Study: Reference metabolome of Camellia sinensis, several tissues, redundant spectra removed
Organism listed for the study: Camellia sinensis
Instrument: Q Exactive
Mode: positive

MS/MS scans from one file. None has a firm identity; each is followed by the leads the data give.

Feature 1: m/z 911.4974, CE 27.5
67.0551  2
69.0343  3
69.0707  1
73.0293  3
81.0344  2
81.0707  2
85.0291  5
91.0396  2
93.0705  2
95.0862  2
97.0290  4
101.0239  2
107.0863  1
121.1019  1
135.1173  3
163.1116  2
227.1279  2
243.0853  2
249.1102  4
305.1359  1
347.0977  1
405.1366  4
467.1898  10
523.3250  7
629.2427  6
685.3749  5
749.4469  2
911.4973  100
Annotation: Ion C45H76NaO17+, likely [M+Na]+ of C45H76O17; structure open.
Annotated peaks: 911.4973 = precursor | 749.4469 = C39H66NaO12+ | 629.2427 = C27H42NaO15+ | 523.3250 = C27H48NaO8+ | 467.1898 = C21H32NaO10+ | 405.1366 = C15H26NaO11+ | 347.0977 = C14H19O10+ | 305.1359 = C15H22NaO5+ | 249.1102 = C12H18NaO4+ | 243.0853 = C9H16NaO6+ | 227.1279 = C12H19O4+ | 163.1116 = C11H15O+ | 135.1173 = C10H15+ | 121.1019 = C9H13+ | 107.0863 = C8H11+ | 101.0239 = C4H5O3+ | 97.0290 = C5H5O2+ | 95.0862 = C7H11+ | 93.0705 = C7H9+ | 91.0396 = C3H7O3+ | 85.0291 = C4H5O2+ | 81.0707 = C6H9+ | 81.0344 = C5H5O+ | 73.0293 = C3H5O2+ | 69.0707 = C5H9+ | 69.0343 = C4H5O+ | 67.0551 = C5H7+

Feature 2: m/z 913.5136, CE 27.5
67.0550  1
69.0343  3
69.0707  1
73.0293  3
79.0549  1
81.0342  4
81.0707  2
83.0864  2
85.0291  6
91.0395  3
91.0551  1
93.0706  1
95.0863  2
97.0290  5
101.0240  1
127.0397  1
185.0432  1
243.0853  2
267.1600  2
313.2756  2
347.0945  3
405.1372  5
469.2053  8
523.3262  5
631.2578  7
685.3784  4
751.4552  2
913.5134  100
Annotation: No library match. No confident formula. By mass alone: 127.0397 C6H7O3+, 101.0240 C4H5O3+, 97.0290 C5H5O2+, 95.0863 C7H11+, 93.0706 C7H9+, 91.0395 C3H7O3+, 85.0291 C4H5O2+, 81.0707 C6H9+, 81.0342 C5H5O+, 79.0549 C6H7+.

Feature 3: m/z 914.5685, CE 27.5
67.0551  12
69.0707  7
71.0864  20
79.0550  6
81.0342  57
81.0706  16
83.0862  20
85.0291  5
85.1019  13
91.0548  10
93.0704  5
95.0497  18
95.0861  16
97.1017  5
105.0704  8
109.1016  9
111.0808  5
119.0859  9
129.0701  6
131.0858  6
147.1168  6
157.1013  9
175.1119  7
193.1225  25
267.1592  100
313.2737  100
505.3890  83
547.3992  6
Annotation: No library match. No confident formula. By mass alone: 157.1013 C12H13+, 147.1168 C11H15+, 131.0858 C10H11+, 129.0701 C10H9+, 119.0859 C9H11+, 109.1016 C8H13+, 105.0704 C8H9+, 97.1017 C7H13+, 95.0861 C7H11+, 95.0497 C6H7O+, 91.0548 C7H7+, 85.1019 C6H13+, 85.0291 C4H5O2+, 83.0862 C6H11+, 81.0706 C6H9+, 81.0342 C5H5O+, 79.0550 C6H7+.

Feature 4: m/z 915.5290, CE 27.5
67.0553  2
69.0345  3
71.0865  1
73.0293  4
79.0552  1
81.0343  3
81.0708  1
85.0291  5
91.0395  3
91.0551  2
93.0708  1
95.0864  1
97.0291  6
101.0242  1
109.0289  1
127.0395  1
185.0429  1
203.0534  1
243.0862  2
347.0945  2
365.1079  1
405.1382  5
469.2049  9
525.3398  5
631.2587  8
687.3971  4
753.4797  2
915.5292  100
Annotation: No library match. No confident formula. Mass differences fit C6H10O5 to 753.4797. By mass alone: 127.0395 C6H7O3+, 109.0289 C6H5O2+, 97.0291 C5H5O2+, 91.0395 C3H7O3+, 85.0291 C4H5O2+, 81.0343 C5H5O+.

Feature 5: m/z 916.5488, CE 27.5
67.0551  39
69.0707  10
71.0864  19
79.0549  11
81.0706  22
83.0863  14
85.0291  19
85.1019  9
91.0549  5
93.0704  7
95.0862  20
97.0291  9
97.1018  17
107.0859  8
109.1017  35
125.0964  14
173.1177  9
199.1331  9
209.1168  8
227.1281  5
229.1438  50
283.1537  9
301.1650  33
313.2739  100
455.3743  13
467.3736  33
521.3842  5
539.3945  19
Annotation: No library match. No confident formula. By mass alone: 173.1177 C9H17O3+, 125.0964 C8H13O+, 109.1017 C8H13+, 107.0859 C8H11+, 97.1018 C7H13+, 97.0291 C5H5O2+, 95.0862 C7H11+, 93.0704 C7H9+, 91.0549 C7H7+, 85.1019 C6H13+, 85.0291 C4H5O2+, 83.0863 C6H11+, 81.0706 C6H9+, 79.0549 C6H7+.

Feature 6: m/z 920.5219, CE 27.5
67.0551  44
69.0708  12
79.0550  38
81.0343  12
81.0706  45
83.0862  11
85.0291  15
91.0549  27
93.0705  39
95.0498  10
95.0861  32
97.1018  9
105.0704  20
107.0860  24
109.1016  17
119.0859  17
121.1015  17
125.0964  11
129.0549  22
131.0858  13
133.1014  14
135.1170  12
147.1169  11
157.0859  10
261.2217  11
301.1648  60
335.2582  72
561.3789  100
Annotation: Ion formula probably C45H78NO18+.
Annotated peaks: 561.3789 = C33H53O7+ | 335.2582 = C21H35O3+ | 301.1648 = C15H25O6+ | 261.2217 = C18H29O+ | 157.0859 = C8H13O3+ | 147.1169 = C11H15+ | 135.1170 = C10H15+ | 133.1014 = C10H13+ | 131.0858 = C10H11+ | 129.0549 = C6H9O3+ | 125.0964 = C8H13O+ | 121.1015 = C9H13+ | 119.0859 = C9H11+ | 109.1016 = C8H13+ | 107.0860 = C8H11+ | 105.0704 = C8H9+ | 97.1018 = C7H13+ | 95.0861 = C7H11+ | 95.0498 = C6H7O+ | 93.0705 = C7H9+ | 91.0549 = C7H7+ | 85.0291 = C4H5O2+ | 83.0862 = C6H11+ | 81.0706 = C6H9+ | 81.0343 = C5H5O+ | 79.0550 = C6H7+ | 69.0708 = C5H9+ | 67.0551 = C5H7+

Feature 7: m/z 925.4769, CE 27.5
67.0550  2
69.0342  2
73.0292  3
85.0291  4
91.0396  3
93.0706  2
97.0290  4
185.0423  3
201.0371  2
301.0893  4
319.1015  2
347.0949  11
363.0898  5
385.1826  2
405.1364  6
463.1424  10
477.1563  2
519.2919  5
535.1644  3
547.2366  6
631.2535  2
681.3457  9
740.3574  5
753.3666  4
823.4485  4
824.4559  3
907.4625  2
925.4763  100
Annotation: Tentatively Yuccoside C, CC1CCC2(OC1)OC1CC3C4CCC5CC(OC6OC(CO)C(OC7OC(CO)C(O)C(O)C7OC7OC(CO)C(O)C(O)C7O)C(O)C6O)CCC5(C)C4CCC3(C)C1C2C or a related isomer (C45H74O18, [M+Na]+).
Annotated peaks: 925.4763 = precursor | 753.3666 = C36H58NaO15+ | 681.3457 = C33H54NaO13+ | 547.2366 = C23H40NaO13+ | 535.1644 = C20H32NaO15+ | 477.1563 = C27H25O8+ | 463.1424 = C17H28NaO13+ | 405.1364 = C15H26NaO11+ | 363.0898 = C12H20NaO11+ | 347.0949 = C12H20NaO10+ | 319.1015 = C11H20NaO9+ | 301.0893 = C11H18NaO8+ | 201.0371 = C6H10NaO6+ | 185.0423 = C6H10NaO5+ | 97.0290 = C5H5O2+ | 93.0706 = C7H9+ | 91.0396 = C3H7O3+ | 85.0291 = C4H5O2+ | 73.0292 = C3H5O2+ | 69.0342 = C4H5O+ | 67.0550 = C5H7+

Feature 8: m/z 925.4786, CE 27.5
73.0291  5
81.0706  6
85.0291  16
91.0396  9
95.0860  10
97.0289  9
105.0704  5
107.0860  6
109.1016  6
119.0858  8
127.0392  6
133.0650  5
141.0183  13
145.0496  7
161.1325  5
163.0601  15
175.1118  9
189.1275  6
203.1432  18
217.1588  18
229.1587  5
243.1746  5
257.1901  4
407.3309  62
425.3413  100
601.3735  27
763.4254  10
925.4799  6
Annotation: Ion formula probably C47H73O18+.
Annotated peaks: 925.4799 = precursor | 763.4254 = C41H63O13+ | 601.3735 = C35H53O8+ | 425.3413 = C29H45O2+ | 407.3309 = C29H43O+ | 257.1901 = C18H25O+ | 243.1746 = C17H23O+ | 229.1587 = C16H21O+ | 217.1588 = C15H21O+ | 203.1432 = C14H19O+ | 189.1275 = C13H17O+ | 175.1118 = C12H15O+ | 163.0601 = C6H11O5+ | 161.1325 = C12H17+ | 145.0496 = C6H9O4+ | 141.0183 = C6H5O4+ | 133.0650 = C9H9O+ | 127.0392 = C6H7O3+ | 119.0858 = C9H11+ | 109.1016 = C8H13+ | 107.0860 = C8H11+ | 105.0704 = C8H9+ | 97.0289 = C5H5O2+ | 95.0860 = C7H11+ | 91.0396 = C3H7O3+ | 85.0291 = C4H5O2+ | 81.0706 = C6H9+ | 73.0291 = C3H5O2+

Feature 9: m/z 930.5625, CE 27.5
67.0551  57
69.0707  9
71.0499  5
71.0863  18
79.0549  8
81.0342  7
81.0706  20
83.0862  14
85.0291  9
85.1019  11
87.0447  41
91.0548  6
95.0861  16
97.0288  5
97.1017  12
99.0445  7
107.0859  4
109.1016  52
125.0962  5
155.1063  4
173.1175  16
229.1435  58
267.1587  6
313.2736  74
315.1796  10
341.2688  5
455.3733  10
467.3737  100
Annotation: Ion C44H84NO19+, likely [M+NH4]+ of C44H80O19; structure open.
Annotated peaks: 467.3737 = C28H51O5+ | 455.3733 = C27H51O5+ | 341.2688 = C20H37O4+ | 313.2736 = C19H37O3+ | 267.1587 = C15H23O4+ | 229.1435 = C12H21O4+ | 173.1175 = C9H17O3+ | 155.1063 = C9H15O2+ | 125.0962 = C8H13O+ | 109.1016 = C8H13+ | 107.0859 = C8H11+ | 99.0445 = C5H7O2+ | 97.1017 = C7H13+ | 97.0288 = C5H5O2+ | 95.0861 = C7H11+ | 91.0548 = C7H7+ | 87.0447 = C4H7O2+ | 85.1019 = C6H13+ | 85.0291 = C4H5O2+ | 83.0862 = C6H11+ | 81.0706 = C6H9+ | 81.0342 = C5H5O+ | 79.0549 = C6H7+ | 71.0863 = C5H11+ | 71.0499 = C4H7O+ | 69.0707 = C5H9+ | 67.0551 = C5H7+

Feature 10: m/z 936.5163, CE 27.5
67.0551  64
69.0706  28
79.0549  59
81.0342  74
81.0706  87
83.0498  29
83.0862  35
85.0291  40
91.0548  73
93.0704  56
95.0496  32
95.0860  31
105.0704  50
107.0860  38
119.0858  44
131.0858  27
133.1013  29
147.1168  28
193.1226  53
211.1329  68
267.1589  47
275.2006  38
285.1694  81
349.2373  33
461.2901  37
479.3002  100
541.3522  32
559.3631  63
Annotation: Ion formula probably C45H78NO19+.
Annotated peaks: 559.3631 = C33H51O7+ | 479.3002 = C27H43O7+ | 461.2901 = C27H41O6+ | 349.2373 = C21H33O4+ | 285.1694 = C15H25O5+ | 275.2006 = C18H27O2+ | 267.1589 = C15H23O4+ | 211.1329 = C12H19O3+ | 193.1226 = C12H17O2+ | 147.1168 = C11H15+ | 133.1013 = C10H13+ | 131.0858 = C10H11+ | 119.0858 = C9H11+ | 107.0860 = C8H11+ | 105.0704 = C8H9+ | 95.0860 = C7H11+ | 95.0496 = C6H7O+ | 93.0704 = C7H9+ | 91.0548 = C7H7+ | 85.0291 = C4H5O2+ | 83.0862 = C6H11+ | 83.0498 = C5H7O+ | 81.0706 = C6H9+ | 81.0342 = C5H5O+ | 79.0549 = C6H7+ | 69.0706 = C5H9+ | 67.0551 = C5H7+

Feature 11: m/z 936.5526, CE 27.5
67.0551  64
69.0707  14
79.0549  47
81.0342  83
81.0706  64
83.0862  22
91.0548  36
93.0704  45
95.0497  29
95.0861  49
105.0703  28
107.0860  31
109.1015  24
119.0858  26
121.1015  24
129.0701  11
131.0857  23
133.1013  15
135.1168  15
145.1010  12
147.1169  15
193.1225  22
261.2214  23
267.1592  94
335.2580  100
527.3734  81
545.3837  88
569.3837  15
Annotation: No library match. No confident formula. By mass alone: 147.1169 C11H15+, 145.1010 C11H13+, 135.1168 C10H15+, 133.1013 C10H13+, 131.0857 C10H11+, 129.0701 C10H9+, 121.1015 C9H13+, 119.0858 C9H11+, 109.1015 C8H13+, 107.0860 C8H11+, 105.0703 C8H9+, 95.0861 C7H11+, 95.0497 C6H7O+, 93.0704 C7H9+, 91.0548 C7H7+, 83.0862 C6H11+, 81.0706 C6H9+, 81.0342 C5H5O+, 79.0549 C6H7+. Commonly read as 91.0548 (benzyl or tropylium), though other structures fit.

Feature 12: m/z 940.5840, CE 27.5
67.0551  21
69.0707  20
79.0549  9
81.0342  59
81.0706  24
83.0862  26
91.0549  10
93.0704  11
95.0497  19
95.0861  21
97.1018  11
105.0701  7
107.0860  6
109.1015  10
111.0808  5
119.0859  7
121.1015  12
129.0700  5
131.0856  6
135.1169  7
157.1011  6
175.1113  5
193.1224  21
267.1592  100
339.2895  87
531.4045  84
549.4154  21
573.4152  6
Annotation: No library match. No confident formula. By mass alone: 157.1011 C12H13+, 135.1169 C10H15+, 131.0856 C10H11+, 129.0700 C10H9+, 121.1015 C9H13+, 119.0859 C9H11+, 109.1015 C8H13+, 107.0860 C8H11+, 105.0701 C8H9+, 97.1018 C7H13+, 95.0861 C7H11+, 95.0497 C6H7O+, 93.0704 C7H9+, 91.0549 C7H7+, 83.0862 C6H11+, 81.0706 C6H9+, 81.0342 C5H5O+, 79.0549 C6H7+.

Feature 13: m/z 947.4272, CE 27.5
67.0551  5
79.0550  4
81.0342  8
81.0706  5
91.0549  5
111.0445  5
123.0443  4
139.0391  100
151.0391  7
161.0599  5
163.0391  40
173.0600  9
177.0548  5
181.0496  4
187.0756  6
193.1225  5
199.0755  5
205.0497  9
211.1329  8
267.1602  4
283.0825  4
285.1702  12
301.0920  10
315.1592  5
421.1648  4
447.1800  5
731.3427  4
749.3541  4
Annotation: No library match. No confident formula. By mass alone: 139.0391 C7H7O3+, 111.0445 C6H7O2+, 91.0549 C7H7+, 81.0706 C6H9+, 81.0342 C5H5O+.

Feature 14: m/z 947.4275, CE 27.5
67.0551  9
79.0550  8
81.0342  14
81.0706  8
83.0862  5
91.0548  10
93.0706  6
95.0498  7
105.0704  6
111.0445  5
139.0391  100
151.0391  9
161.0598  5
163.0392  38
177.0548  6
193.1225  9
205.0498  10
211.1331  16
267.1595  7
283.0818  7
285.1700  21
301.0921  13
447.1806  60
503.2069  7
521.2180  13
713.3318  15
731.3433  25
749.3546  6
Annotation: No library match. No confident formula. By mass alone: 139.0391 C7H7O3+, 111.0445 C6H7O2+, 105.0704 C8H9+, 95.0498 C6H7O+, 93.0706 C7H9+, 91.0548 C7H7+, 83.0862 C6H11+, 81.0706 C6H9+, 81.0342 C5H5O+, 79.0550 C6H7+.

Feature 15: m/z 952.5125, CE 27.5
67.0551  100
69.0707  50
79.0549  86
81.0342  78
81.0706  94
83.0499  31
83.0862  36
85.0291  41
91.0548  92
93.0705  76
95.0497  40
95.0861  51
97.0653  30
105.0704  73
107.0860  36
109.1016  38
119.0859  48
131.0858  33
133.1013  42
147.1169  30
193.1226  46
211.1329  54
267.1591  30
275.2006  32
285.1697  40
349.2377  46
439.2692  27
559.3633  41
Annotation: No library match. No confident formula. By mass alone: 147.1169 C11H15+, 133.1013 C10H13+, 131.0858 C10H11+, 119.0859 C9H11+, 109.1016 C8H13+, 107.0860 C8H11+, 105.0704 C8H9+, 97.0653 C6H9O+, 95.0861 C7H11+, 95.0497 C6H7O+, 93.0705 C7H9+, 91.0548 C7H7+, 85.0291 C4H5O2+, 83.0862 C6H11+, 83.0499 C5H7O+, 81.0706 C6H9+, 81.0342 C5H5O+, 79.0549 C6H7+. Commonly read as 91.0548 (benzyl or tropylium), though other structures fit.

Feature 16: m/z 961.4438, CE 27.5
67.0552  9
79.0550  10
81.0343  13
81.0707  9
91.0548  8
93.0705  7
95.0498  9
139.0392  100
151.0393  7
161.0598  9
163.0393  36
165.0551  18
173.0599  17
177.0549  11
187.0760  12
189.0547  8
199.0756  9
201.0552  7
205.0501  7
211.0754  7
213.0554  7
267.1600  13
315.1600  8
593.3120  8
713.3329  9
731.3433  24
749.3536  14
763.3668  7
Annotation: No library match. No confident formula. By mass alone: 139.0392 C7H7O3+, 95.0498 C6H7O+, 93.0705 C7H9+, 91.0548 C7H7+, 81.0707 C6H9+, 81.0343 C5H5O+, 79.0550 C6H7+.

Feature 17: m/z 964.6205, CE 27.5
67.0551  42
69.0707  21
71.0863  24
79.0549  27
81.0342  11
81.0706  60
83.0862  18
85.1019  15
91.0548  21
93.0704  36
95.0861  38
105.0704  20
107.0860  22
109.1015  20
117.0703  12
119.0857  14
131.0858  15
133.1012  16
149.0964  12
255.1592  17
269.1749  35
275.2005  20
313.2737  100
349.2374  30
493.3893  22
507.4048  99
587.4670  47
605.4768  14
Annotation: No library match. No confident formula. By mass alone: 149.0964 C10H13O+, 133.1012 C10H13+, 131.0858 C10H11+, 119.0857 C9H11+, 117.0703 C9H9+, 109.1015 C8H13+, 107.0860 C8H11+, 105.0704 C8H9+, 95.0861 C7H11+, 93.0704 C7H9+, 91.0548 C7H7+, 85.1019 C6H13+, 83.0862 C6H11+, 81.0706 C6H9+, 81.0342 C5H5O+, 79.0549 C6H7+. Commonly read as 91.0548 (benzyl or tropylium), though other structures fit.

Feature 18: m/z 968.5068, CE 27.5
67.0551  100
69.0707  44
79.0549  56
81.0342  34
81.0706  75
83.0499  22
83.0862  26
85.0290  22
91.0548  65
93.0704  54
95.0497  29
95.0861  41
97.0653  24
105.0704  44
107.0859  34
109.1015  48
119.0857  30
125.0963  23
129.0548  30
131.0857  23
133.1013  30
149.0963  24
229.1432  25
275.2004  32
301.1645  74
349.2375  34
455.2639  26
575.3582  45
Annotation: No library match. No confident formula. By mass alone: 149.0963 C10H13O+, 133.1013 C10H13+, 131.0857 C10H11+, 129.0548 C6H9O3+, 125.0963 C8H13O+, 119.0857 C9H11+, 109.1015 C8H13+, 107.0859 C8H11+, 105.0704 C8H9+, 97.0653 C6H9O+, 95.0861 C7H11+, 95.0497 C6H7O+, 93.0704 C7H9+, 91.0548 C7H7+, 85.0290 C4H5O2+, 83.0862 C6H11+, 83.0499 C5H7O+, 81.0706 C6H9+, 81.0342 C5H5O+, 79.0549 C6H7+. Commonly read as 91.0548 (benzyl or tropylium), though other structures fit.

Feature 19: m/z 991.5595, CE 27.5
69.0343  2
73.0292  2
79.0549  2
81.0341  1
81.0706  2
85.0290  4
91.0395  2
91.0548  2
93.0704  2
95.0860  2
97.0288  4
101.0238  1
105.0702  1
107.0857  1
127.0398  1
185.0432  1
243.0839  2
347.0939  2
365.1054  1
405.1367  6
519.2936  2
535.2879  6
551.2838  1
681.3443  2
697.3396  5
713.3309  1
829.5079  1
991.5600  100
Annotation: Ion formula probably C51H84NaO17+.
Annotated peaks: 991.5600 = precursor | 829.5079 = C45H74NaO12+ | 697.3396 = C33H54NaO14+ | 551.2838 = C27H44NaO10+ | 519.2936 = C27H44NaO8+ | 405.1367 = C15H26NaO11+ | 365.1054 = C12H22NaO11+ | 243.0839 = C9H16NaO6+ | 185.0432 = C6H10NaO5+ | 127.0398 = C6H7O3+ | 107.0857 = C8H11+ | 105.0702 = C8H9+ | 101.0238 = C4H5O3+ | 97.0288 = C5H5O2+ | 95.0860 = C7H11+ | 93.0704 = C7H9+ | 91.0548 = C7H7+ | 91.0395 = C3H7O3+ | 85.0290 = C4H5O2+ | 81.0706 = C6H9+ | 81.0341 = C5H5O+ | 79.0549 = C6H7+ | 73.0292 = C3H5O2+ | 69.0343 = C4H5O+

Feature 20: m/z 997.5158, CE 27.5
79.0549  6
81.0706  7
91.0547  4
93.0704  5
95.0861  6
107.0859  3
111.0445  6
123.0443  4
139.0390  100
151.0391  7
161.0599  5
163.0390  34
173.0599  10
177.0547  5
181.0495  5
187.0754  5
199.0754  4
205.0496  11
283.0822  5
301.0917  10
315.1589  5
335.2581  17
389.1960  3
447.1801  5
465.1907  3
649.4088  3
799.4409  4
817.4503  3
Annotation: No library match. No confident formula. By mass alone: 139.0390 C7H7O3+, 111.0445 C6H7O2+, 95.0861 C7H11+, 93.0704 C7H9+, 81.0706 C6H9+, 79.0549 C6H7+.
